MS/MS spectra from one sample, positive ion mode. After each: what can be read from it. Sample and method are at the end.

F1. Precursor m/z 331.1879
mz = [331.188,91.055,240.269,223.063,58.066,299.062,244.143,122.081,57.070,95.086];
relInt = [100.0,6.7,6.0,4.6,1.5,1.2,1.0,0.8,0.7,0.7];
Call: Ion formula C18H28NaO4+; adduct and structure open. This ion alone may not settle the call. Retention time: 1194 s.

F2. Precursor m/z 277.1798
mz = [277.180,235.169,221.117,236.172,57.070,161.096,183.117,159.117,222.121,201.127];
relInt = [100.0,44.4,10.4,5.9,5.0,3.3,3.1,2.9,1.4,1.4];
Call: Precursor loses C2H2O to 235.169, C4H8 to 221.117. C17H25O3+; most likely C17H24O3 as [M+H]+. No structure assigned. Confidence 0.86. Retention time: 1194 s.
Chance of each structure for C17H24O3 [M+H]+: (2,6-ditert-butyl-4-formylphenyl) acetate, CC(=O)Oc1c(C(C)(C)C)cc(C=O)cc1C(C)(C)C, p=9% | (3,6-ditert-butyl-2-formylphenyl) acetate, CC(=O)Oc1c(C(C)(C)C)ccc(C(C)(C)C)c1C=O, p=4% | C=C1C(C2C(CCC(C)=O)C2(C)C)=CCC1OC(C)=O, p=4% | not listed, p=83%

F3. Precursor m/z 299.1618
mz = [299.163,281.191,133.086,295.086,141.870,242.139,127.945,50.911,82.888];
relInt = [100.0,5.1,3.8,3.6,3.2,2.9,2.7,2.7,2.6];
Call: Ion formula probably C17H24NaO3+. This scan alone may not settle the call. Retention time: 1194 s.

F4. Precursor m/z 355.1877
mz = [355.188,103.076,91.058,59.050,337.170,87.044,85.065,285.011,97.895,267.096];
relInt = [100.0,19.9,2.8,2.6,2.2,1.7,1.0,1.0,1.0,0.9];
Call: Main product ions: 103.076 C5H11O2+, 87.044 C4H7O2+, 85.065 C5H9O+, 59.050 C3H7O+. Ion formula probably C20H28NaO4+. Confidence 0.51. Retention time: 1195 s.

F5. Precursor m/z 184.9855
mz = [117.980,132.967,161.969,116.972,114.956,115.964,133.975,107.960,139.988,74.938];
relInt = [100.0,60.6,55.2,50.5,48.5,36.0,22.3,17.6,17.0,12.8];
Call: Reads as inorganic or metal-containing ion. Confidence 0.80. Retention time: 1196 s.

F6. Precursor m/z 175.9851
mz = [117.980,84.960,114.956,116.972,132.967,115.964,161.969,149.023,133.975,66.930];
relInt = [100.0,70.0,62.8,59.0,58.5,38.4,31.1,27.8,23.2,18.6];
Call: Reads as inorganic or metal-containing ion. Confidence 0.80. Retention time: 1197 s.

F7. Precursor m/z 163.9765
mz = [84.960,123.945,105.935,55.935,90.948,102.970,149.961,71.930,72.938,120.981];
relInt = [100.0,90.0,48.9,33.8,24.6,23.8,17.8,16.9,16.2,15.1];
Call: Reads as inorganic or metal-containing ion. Confidence 0.80. Retention time: 1197 s.

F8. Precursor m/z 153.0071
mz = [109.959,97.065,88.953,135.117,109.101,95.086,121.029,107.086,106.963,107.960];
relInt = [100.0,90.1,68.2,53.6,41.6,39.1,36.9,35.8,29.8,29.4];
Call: Unknown. Retention time: 1198 s.

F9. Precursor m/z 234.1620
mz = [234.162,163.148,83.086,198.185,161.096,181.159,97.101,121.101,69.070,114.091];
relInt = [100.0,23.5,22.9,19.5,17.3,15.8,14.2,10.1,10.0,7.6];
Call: Precursor loses HCl to 198.185. Fragment formulas: 198.185 C12H24NO+, 121.101 C9H13+, 97.101 C7H13+, 83.086 C6H11+. Ion formula probably C12H25ClNO+. Confidence 0.79. Retention time: 1198 s.

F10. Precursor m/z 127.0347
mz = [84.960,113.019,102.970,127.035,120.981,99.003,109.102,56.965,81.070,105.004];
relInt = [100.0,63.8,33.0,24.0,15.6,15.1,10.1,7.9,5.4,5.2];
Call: Precursor loses C2H4 to 99.003. Retention time: 1199 s.

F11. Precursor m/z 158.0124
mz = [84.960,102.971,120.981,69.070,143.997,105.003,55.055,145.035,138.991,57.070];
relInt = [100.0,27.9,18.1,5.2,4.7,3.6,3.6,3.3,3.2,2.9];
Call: Probably not a sample metabolite as such: calcium adduct ion, CaC4H8NO3+. Confidence 0.67. Retention time: 1200 s.

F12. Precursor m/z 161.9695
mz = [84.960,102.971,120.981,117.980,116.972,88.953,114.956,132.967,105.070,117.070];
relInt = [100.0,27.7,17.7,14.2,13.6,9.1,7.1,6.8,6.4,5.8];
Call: Reads as inorganic or metal-containing ion. Confidence 0.80. Retention time: 1200 s.

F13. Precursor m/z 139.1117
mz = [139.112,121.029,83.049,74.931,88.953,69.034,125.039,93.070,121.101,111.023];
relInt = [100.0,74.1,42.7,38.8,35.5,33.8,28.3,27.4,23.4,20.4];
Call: Precursor loses H2O to 121.101, C2H6O to 93.070, C4H8 to 83.049. Ion formula C9H15O+; adduct and structure open. Retention time: 1201 s.

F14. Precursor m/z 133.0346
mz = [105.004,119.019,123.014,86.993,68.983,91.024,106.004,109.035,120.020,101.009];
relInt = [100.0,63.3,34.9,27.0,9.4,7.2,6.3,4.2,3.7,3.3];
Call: Probably not a sample metabolite as such: magnesium adduct ion, MgC3H9O4+. Confidence 0.97. Retention time: 1202 s.

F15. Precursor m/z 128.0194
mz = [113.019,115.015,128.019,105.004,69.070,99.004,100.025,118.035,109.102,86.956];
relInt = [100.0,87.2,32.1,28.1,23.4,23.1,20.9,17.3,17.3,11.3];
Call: Precursor loses CO to 100.025. Retention time: 1205 s.

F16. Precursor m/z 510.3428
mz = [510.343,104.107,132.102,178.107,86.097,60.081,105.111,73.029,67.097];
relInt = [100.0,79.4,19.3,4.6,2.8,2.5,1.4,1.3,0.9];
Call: Main product ions: 178.107 C7H16NO4+, 132.102 C6H14NO2+, 104.107 C5H14NO+. [M+H]+ of C28H47NO7; probably LDGCC 18:4, CCC=CCC=CCC=CCC=CCCCCC(=O)OCC(O)COC(OCC[N+](C)(C)C)C(=O)[O-] or a near isomer. Class: Fatty Acyls. Confidence 0.78. Retention time: 1206 s.
Chance of each structure for C28H47NO7 [M+H]+: LDGCC 18:4, CCC=CCC=CCC=CCC=CCCCCC(=O)OCC(O)COC(OCC[N+](C)(C)C)C(=O)[O-], p=78% | not listed, p=22%

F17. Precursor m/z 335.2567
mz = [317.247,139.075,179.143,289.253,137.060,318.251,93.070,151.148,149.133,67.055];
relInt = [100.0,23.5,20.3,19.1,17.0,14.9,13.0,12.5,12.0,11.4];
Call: Precursor loses H2O to 317.247, CH2O2 to 289.253. Ion formula probably C21H35O3+. This scan alone may not settle the call. Confidence 0.82. Retention time: 1206 s.

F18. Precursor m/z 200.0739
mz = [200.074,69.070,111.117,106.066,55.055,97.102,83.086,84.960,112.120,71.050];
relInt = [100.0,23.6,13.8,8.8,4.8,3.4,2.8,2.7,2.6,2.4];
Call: Fragments with one fitting formula: 106.066 C7H8N+, 97.102 C7H13+, 83.086 C6H11+, 71.050 C4H7O+, 69.070 C5H9+, 55.055 C4H7+. Retention time: 1207 s.

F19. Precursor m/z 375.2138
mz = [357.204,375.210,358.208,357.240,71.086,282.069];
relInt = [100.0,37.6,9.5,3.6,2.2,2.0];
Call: Precursor loses H2O to 357.204. [M+Na]+ of C20H32O5; a weak lead is Prostaglandin E2, CCCCCC(O)C=CC1C(O)CC(=O)C1CC=CCCCC(=O)O or something close to it. Confidence 0.60. Retention time: 1208 s.
Chance of each structure for C20H32O5 [M+Na]+: Prostaglandin E2, CCCCCC(O)C=CC1C(O)CC(=O)C1CC=CCCCC(=O)O, p=43% | PGI2, CCCCCC(O)C=CC1C(O)CC2OC(=CCCCC(=O)O)CC21, p=28% | Prostaglandin H2, CCCCCC(O)C=CC1C2CC(OO2)C1CC=CCCCC(=O)O, p=10% | not listed, p=19%

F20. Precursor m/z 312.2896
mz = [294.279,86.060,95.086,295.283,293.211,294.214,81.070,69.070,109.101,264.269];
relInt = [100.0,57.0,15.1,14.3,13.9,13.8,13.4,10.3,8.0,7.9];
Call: Precursor loses H2O to 294.279. Fragment formulas: 294.279 C19H36NO+, 109.101 C8H13+, 95.086 C7H11+, 86.060 C4H8NO+, 81.070 C6H9+, 69.070 C5H9+. Tentatively the lipid SPB 19:2;O2 (C19H37NO2, [M+H]+). Confidence 0.86. Retention time: 1208 s.

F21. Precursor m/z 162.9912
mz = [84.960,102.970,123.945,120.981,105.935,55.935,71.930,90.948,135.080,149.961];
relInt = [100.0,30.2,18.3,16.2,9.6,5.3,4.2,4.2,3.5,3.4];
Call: Reads as inorganic or metal-containing ion. Confidence 0.80. Retention time: 1210 s.

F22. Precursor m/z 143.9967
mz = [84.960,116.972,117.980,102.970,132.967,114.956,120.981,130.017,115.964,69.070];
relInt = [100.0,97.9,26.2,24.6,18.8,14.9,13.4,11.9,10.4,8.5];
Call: Reads as inorganic or metal-containing ion. Confidence 0.80. Retention time: 1211 s.

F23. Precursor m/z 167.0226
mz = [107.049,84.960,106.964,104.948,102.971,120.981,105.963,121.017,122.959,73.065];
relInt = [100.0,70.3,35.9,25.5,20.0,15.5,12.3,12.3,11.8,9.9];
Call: Reads as inorganic or metal-containing ion. Confidence 0.80. Retention time: 1212 s.

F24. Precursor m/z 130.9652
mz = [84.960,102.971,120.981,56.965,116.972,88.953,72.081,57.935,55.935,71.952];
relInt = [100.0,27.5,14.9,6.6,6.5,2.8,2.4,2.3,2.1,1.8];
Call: Reads as inorganic or metal-containing ion. Confidence 0.80. Retention time: 1212 s.

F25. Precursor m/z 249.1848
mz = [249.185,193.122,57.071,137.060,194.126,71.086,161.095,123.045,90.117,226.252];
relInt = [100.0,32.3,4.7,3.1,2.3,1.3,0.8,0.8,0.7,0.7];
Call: Precursor loses C4H8 to 193.122. Fragments: 193.122 C12H17O2+, 57.071 C4H9+. Likely 3',5'-Bis(tert-butyl)-4'-hydroxyacetophenone, CC(=O)c1cc(C(C)(C)C)c(O)c(C(C)(C)C)c1 (C16H24O2, [M+H]+). Confidence 0.75. Retention time: 1213 s.
Chance of each structure for C16H24O2 [M+H]+: 3',5'-Bis(tert-butyl)-4'-hydroxyacetophenone, CC(=O)c1cc(C(C)(C)C)c(O)c(C(C)(C)C)c1, p=75% | 1-(3,5-ditert-butyl-2-hydroxyphenyl)ethanone, CC(=O)c1cc(C(C)(C)C)cc(C(C)(C)C)c1O, p=3% | 7-tert-butyl-2,2,8-trimethyl-3,4-dihydrochromen-6-ol, Cc1c2c(cc(O)c1C(C)(C)C)CCC(C)(C)O2, p=3% | not listed, p=19%

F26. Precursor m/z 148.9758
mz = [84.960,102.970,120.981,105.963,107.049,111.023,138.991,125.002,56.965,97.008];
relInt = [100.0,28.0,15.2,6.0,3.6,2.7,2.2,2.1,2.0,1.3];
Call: Precursor loses CO to 120.981, CH2O2 to 102.970, CH2O2 + H2O to 84.960. Retention time: 1214 s.

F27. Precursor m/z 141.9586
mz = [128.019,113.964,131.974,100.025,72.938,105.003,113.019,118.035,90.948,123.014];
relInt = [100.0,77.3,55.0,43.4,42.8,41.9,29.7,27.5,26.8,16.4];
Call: Probably not a sample metabolite as such: iron adduct ion, FeC3H4NO2+. Confidence 0.93. Retention time: 1215 s.

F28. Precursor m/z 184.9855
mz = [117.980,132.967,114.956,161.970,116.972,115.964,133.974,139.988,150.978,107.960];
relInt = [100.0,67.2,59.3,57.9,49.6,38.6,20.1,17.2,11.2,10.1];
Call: Reads as inorganic or metal-containing ion. Confidence 0.80. Retention time: 1217 s.

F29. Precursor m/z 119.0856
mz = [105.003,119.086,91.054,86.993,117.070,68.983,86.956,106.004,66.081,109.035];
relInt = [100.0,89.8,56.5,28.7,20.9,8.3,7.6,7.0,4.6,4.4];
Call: Precursor loses C2H4 to 91.054. Ion formula C9H11+; adduct and structure open. Possibly formed in the source. Retention time: 1219 s.

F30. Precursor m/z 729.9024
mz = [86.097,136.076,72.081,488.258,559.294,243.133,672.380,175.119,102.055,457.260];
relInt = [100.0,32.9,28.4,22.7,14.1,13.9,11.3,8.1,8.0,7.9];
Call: Fragments with one fitting formula: 136.076 C8H10NO+, 102.055 C4H8NO2+, 86.097 C5H12N+, 72.081 C4H10N+. Retention time: 1220 s.

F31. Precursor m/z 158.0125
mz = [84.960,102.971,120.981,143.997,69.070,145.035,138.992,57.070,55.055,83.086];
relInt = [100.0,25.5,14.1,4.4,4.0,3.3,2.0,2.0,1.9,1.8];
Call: Probably not a sample metabolite as such: calcium adduct ion, CaC4H8NO3+. Confidence 0.67. Retention time: 1220 s.

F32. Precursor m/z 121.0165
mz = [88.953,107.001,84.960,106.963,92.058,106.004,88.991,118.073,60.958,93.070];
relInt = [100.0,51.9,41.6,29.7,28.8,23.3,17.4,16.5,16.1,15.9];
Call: Precursor loses CH4O to 88.991. Retention time: 1221 s.

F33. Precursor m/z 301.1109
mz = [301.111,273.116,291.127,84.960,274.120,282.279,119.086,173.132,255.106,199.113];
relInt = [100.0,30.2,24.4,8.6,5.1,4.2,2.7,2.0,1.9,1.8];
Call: Precursor loses CO to 273.116. Fragments with one fitting formula: 119.086 C9H11+. Retention time: 1221 s.

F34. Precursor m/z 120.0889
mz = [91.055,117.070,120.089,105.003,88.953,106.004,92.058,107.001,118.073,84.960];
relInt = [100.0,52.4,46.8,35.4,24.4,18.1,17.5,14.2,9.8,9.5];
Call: Unassigned. Retention time: 1222 s.

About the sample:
Species: Pavona decussata
MS platform: ThermoTM Q-ExactiveTM mass spectrometer
Preparation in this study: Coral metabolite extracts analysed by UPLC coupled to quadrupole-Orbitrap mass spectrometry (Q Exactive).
This injection: material: coral
Study: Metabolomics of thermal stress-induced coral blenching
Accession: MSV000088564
